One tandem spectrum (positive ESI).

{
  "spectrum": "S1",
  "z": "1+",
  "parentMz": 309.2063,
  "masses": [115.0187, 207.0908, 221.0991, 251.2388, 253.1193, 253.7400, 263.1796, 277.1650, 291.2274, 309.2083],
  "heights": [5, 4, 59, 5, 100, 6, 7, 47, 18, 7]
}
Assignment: Ion formula C18H29O4+; adduct and structure open. A better scan would help confirm this. Some main peaks are unassigned, so the spectrum may be mixed. Elutes at 12.0 min.

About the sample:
Species: Homo sapiens
Mass spectrometer: LTQ Orbitrap Velos
Sample: time: 24 h; method: lipidomics LC-MS/MS, HSST3 column, positive mode; treatment: icMERS-CoV infection; material: primary lung fibroblasts
Dataset: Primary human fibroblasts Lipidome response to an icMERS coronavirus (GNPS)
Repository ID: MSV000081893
